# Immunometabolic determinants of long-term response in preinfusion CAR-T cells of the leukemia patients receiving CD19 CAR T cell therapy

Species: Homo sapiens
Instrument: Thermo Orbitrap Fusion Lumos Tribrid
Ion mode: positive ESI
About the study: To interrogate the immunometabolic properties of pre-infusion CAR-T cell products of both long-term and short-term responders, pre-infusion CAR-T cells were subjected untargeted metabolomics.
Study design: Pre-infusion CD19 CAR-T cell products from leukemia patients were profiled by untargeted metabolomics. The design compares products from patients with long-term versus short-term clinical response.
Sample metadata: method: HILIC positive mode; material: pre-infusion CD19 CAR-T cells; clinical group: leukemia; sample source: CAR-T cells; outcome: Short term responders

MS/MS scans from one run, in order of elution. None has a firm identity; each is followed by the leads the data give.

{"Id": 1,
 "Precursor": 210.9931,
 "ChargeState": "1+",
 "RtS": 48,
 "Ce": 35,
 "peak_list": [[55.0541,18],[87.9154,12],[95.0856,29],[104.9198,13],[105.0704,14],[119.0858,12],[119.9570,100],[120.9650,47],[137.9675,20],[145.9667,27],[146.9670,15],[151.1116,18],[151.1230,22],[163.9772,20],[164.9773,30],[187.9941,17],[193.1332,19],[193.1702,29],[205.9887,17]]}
Reads as inorganic or metal-containing ion.

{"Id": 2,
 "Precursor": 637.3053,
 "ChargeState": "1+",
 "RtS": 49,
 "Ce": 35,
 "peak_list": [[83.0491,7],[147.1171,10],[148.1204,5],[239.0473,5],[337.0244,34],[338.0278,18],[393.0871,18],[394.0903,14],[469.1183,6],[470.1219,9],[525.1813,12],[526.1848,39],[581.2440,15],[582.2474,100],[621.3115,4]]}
Ion formula probably C33H51O8P2+.

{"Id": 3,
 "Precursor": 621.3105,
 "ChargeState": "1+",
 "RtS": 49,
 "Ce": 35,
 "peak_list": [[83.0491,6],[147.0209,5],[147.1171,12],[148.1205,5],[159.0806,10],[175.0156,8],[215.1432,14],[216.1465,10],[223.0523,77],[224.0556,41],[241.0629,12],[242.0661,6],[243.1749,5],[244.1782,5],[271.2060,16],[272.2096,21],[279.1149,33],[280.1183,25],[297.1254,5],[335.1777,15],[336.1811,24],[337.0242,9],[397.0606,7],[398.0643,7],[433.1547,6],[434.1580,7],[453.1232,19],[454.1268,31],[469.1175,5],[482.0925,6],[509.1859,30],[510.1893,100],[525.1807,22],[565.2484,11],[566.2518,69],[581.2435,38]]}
Likely formula C33H50O7P2 ([M+H]+, ion C33H51O7P2+).

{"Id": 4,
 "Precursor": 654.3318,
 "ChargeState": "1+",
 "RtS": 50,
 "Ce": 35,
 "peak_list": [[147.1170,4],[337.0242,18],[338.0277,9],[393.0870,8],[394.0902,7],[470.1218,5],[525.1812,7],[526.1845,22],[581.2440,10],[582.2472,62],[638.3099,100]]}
Ion formula probably C33H54NO8P2+.

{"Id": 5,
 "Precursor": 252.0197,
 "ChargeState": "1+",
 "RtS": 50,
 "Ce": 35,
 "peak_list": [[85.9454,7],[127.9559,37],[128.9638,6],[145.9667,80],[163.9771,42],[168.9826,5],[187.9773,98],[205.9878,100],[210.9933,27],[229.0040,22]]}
Reads as inorganic or metal-containing ion.

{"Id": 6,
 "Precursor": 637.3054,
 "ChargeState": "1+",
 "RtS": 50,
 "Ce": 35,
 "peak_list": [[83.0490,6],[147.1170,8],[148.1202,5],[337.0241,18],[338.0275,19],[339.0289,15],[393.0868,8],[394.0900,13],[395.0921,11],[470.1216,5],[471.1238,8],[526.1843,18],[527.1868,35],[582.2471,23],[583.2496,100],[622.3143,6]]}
Ion formula probably C33H51O8P2+. This ion alone may not settle the call. Some main peaks are unassigned, so the spectrum may be mixed.

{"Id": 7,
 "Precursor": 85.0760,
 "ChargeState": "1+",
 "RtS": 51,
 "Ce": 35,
 "peak_list": [[56.0494,7,"C3H6N+ (loss of CH3N)"],[58.0651,13,"C3H8N+ (loss of HCN)"],[68.0494,67,"C4H6N+ (loss of NH3)"],[85.0760,100,"C4H9N2+ (precursor)"]]}
Likely formula C4H8N2 ([M+H]+, ion C4H9N2+).
Ranked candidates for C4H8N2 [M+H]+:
- 4-aminobutanenitrile, N#CCCCN (9%)
- 2-methylpropane-1,3-diimine, CC(C=N)C=N (4%)
- other (87%)

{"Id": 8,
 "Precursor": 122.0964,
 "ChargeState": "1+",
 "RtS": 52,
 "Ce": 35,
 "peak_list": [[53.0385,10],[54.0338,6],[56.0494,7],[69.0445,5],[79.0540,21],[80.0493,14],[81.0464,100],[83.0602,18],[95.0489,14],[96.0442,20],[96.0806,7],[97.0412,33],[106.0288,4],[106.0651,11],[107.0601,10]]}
Composition C8H12N+; not identified further. A better scan would help confirm this. Some main peaks are unassigned, so the spectrum may be mixed.

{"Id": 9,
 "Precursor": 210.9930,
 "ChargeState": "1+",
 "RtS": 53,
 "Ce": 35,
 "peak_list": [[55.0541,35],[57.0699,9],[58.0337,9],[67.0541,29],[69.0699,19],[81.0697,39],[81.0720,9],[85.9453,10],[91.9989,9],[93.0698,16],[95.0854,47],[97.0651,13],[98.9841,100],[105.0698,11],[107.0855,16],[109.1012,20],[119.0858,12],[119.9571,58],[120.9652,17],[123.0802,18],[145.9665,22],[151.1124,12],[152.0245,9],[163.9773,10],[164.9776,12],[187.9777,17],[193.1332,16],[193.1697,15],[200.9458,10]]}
Reads as inorganic or metal-containing ion. A better scan would help confirm this.

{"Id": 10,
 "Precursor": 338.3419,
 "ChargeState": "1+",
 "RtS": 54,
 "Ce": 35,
 "peak_list": [[67.0541,15,"C5H7+"],[69.0697,67,"C5H9+"],[70.0730,18],[71.0853,26,"C5H11+"],[81.0697,34,"C6H9+"],[82.0731,12],[83.0854,66,"C6H11+"],[84.0887,21],[85.1010,14,"C6H13+"],[86.0599,12,"C4H8NO+"],[93.0697,19,"C7H9+"],[95.0853,40,"C7H11+"],[96.0887,17],[97.0646,20,"C6H9O+"],[97.1010,64,"C7H13+"],[98.1044,29],[100.0756,26,"C5H10NO+"],[107.0854,19,"C8H11+"],[109.1010,30,"C8H13+"],[110.1044,15],[111.0803,20,"C7H11O+"],[111.1166,21,"C8H15+"],[112.1200,12],[114.0912,27,"C6H12NO+"],[121.1011,22,"C9H13+"],[122.1044,16],[123.1168,11,"C9H15+"],[125.0960,16,"C8H13O+"],[128.1069,17,"C7H14NO+"],[135.1167,28,"C10H15+"],[136.1200,20],[142.1226,12,"C8H16NO+"],[149.1325,17,"C11H17+"],[150.1358,19],[304.3085,71],[322.3190,100]]}
A weak lead: FA 22:1 amide, C22H43NO, [M+H]+.

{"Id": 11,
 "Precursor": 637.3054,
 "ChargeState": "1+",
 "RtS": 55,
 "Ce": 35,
 "peak_list": [[83.0491,7,"C5H7O+"],[147.1170,12,"C11H15+"],[239.0471,5,"C11H12O4P+"],[337.0242,45,"C11H15O8P2+"],[393.0870,25,"C15H23O8P2+"],[469.1183,12,"C21H27O8P2+"],[525.1810,43,"C25H35O8P2+"],[581.2437,100,"C29H43O8P2+ (loss of C4H8)"],[637.3063,96,"C33H51O8P2+ (precursor)"]]}
[M+H]+ of C33H50O8P2; a weak lead is CC(C)(C)c1ccc(OP2(=O)OCC3(CO2)COP(=O)(Oc2ccc(C(C)(C)C)cc2C(C)(C)C)OC3)c(C(C)(C)C)c1 or something close to it. Class: Organic phosphoric acids and derivatives.
Ranked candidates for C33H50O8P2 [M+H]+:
- CC(C)(C)c1ccc(OP2(=O)OCC3(CO2)COP(=O)(Oc2ccc(C(C)(C)C)cc2C(C)(C)C)OC3)c(C(C)(C)C)c1 (38%)
- other (62%)

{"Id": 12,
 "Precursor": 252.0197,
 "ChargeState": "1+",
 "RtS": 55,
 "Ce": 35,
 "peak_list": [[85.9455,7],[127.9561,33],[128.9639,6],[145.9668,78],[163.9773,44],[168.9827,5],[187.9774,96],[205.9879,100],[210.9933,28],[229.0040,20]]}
Reads as inorganic or metal-containing ion.

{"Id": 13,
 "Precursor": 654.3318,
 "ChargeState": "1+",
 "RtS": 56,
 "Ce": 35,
 "peak_list": [[119.0855,5,"C9H11+"],[147.1169,7,"C11H15+"],[337.0240,25,"C11H15O8P2+"],[393.0868,15,"C15H23O8P2+"],[469.1182,7,"C21H27O8P2+"],[525.1808,26,"C25H35O8P2+"],[581.2435,64,"C29H43O8P2+ (loss of C4H11N)"],[637.3059,100,"C33H51O8P2+ (loss of NH3)"],[654.3323,6,"C33H54NO8P2+ (precursor)"]]}
Likely formula C33H50O8P2 ([M+NH4]+, ion C33H54NO8P2+). Class: Organic phosphoric acids and derivatives.
Ranked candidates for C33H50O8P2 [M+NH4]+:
- CC(C)(C)c1ccc(OP2(=O)OCC3(CO2)COP(=O)(Oc2ccc(C(C)(C)C)cc2C(C)(C)C)OC3)c(C(C)(C)C)c1 (44%)
- other (56%)

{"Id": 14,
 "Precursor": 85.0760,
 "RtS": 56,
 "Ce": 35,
 "peak_list": [[58.0652,7,"C3H8N+ (loss of HCN)"],[68.0494,48,"C4H6N+ (loss of NH3)"],[85.0760,100,"C4H9N2+ (precursor)"]]}
Likely formula C4H8N2 ([M+H]+, ion C4H9N2+).
Ranked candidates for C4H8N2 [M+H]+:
- 4-aminobutanenitrile, N#CCCCN (17%)
- 3,4-dihydro-2H-pyrrol-5-amine, NC1=NCCC1 (4%)
- other (79%)

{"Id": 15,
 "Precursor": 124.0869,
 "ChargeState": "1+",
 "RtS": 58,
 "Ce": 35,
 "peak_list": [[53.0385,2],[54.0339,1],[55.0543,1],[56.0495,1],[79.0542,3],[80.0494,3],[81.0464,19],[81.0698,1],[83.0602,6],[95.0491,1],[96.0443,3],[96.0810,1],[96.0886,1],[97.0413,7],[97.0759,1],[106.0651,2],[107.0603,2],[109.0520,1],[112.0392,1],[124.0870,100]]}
Composition C6H10N3+; not identified further.

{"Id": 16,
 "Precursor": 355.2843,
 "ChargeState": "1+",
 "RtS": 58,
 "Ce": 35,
 "peak_list": [[67.0540,37,"C5H7+"],[69.0697,36,"C5H9+"],[70.0730,15],[71.0853,73,"C5H11+"],[72.0886,19],[81.0696,78,"C6H9+"],[82.0730,32],[83.0853,49,"C6H11+"],[84.0887,18],[85.1010,23,"C6H13+"],[95.0853,100,"C7H11+"],[96.0886,45],[97.1010,51,"C7H13+"],[98.1043,25],[99.0803,13,"C6H11O+"],[109.1009,48,"C8H13+"],[110.1043,24],[111.1166,16,"C8H15+"],[112.1199,14],[121.1010,15,"C9H13+"],[123.1167,25,"C9H15+"],[124.1202,19],[137.1322,19,"C10H17+"],[138.1357,17],[141.1271,12,"C9H17O+"],[148.1202,12],[155.1429,23,"C10H19O+"],[156.1463,19],[246.2299,32],[253.1042,12],[254.2562,28],[264.2404,42],[282.2511,39],[299.2585,16,"C18H35O3+ (loss of C3H4O)"],[300.2619,77],[338.3419,12]]}
Ion formula probably C21H39O4+.
